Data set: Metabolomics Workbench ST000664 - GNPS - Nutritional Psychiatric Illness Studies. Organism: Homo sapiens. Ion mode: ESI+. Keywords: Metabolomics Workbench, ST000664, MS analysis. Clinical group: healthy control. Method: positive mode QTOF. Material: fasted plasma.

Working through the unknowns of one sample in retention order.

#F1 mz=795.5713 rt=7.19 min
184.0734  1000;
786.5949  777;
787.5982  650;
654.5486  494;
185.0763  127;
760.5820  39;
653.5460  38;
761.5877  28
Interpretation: Tentative composition C45H81NO8P+. The selected precursor is its M+1 isotope peak.

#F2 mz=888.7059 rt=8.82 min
253.0901  1000 C19H11N+•;
830.7120  553 C56H94O4+•;
888.7126  500 precursor;
195.0346  240;
829.5767  193;
853.6937  99;
184.0726  83;
830.6238  82 C53H84NO6+ loss of C4H10;
853.7433  75;
694.6948  64;
781.5377  63;
694.6570  62;
694.5921  52 C49H76NO+ loss of C8H18O5;
59.0639  48;
828.5141  41;
694.7092  40;
838.6713  36;
430.3686  35
Interpretation: Tentative composition C57H94NO6+.

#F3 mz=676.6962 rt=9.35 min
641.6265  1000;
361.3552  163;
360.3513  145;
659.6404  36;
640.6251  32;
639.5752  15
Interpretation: Likely inorganic or metal-containing ion.

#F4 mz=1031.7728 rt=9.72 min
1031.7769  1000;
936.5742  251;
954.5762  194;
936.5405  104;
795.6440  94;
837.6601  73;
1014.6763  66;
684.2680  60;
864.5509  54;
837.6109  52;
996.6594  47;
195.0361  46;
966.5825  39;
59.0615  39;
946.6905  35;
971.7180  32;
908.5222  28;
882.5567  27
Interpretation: Tentative composition C67H103N2O6+. Another ion of the same compound would help confirm this.

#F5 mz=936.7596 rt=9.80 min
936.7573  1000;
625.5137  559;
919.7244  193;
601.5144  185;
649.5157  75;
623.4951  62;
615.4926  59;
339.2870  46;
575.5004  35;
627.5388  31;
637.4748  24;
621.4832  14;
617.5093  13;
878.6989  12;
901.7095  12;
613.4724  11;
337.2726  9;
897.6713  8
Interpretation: Tentative composition C59H102NO7+.

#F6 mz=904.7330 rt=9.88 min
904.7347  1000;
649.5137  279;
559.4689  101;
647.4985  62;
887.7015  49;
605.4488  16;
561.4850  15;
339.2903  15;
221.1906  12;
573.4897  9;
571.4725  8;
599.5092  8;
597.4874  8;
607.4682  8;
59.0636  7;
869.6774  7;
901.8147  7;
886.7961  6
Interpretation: The ion is C58H98NO6+. A better scan would help confirm this.

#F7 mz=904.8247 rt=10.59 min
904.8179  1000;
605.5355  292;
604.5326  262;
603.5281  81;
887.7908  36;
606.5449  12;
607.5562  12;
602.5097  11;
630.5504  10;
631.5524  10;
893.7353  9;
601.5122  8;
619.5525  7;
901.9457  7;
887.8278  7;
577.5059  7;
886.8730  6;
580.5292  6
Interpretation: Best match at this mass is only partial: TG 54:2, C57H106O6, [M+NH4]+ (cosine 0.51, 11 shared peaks). No confident formula.

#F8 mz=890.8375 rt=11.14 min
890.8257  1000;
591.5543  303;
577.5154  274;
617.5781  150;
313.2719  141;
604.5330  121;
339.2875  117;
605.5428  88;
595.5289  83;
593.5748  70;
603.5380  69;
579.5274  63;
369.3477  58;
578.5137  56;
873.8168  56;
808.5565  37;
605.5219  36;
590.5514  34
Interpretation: Tentative composition C57H110NO5+. The selected precursor is its M+2 isotope peak.

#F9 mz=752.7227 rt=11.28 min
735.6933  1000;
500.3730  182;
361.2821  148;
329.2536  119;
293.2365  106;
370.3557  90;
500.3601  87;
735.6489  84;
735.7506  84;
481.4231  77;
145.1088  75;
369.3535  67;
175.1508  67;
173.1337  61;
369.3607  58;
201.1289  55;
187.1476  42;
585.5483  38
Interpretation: Tentative composition C51H94NO2+.

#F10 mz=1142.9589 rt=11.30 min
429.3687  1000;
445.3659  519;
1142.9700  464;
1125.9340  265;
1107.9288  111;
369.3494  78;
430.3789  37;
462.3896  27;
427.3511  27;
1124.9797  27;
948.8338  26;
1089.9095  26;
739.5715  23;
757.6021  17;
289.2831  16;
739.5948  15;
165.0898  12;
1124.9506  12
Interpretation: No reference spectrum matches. No confident formula. Precursor loses NH3 to 1125.9340, H2O + NH3 to 1107.9288.

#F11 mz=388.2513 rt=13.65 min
371.3128  1000;
371.2268  925 C16H35O9+ loss of NH3;
388.2538  900 precursor;
129.0547  653 C6H9O3+;
259.1896  249 C14H27O4+ loss of C2H11NO5;
241.1794  232 C14H25O3+ loss of C2H13NO6;
147.0650  183 C6H11O4+;
111.0439  159 C6H7O2+;
89.0606  130 C4H9O2+;
133.0864  123 C6H13O3+;
371.0988  104;
177.1131  103 C8H17O4+;
101.0606  99 C5H9O2+;
371.1810  93;
195.0359  81;
217.0171  80;
232.9827  80;
355.0662  77
Interpretation: Tentative composition C16H38NO9+.

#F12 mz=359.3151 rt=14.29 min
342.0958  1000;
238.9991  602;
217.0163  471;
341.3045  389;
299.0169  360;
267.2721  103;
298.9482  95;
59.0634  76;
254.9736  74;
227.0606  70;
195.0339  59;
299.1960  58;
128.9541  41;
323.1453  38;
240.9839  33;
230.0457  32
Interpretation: The ion is C21H43O4+.

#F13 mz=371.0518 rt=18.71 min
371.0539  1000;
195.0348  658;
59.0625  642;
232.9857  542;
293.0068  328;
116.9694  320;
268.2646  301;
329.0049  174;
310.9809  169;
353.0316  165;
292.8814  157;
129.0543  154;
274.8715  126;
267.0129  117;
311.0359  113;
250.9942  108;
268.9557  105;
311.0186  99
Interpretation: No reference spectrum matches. No confident formula. Precursor loses C3H6 to 329.0049, C6H6 to 293.0068.

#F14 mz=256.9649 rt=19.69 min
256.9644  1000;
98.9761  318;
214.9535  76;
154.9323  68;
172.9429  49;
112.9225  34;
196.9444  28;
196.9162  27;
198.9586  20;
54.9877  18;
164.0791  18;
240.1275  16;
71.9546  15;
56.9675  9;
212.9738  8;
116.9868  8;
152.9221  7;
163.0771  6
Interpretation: Likely inorganic or metal-containing ion.
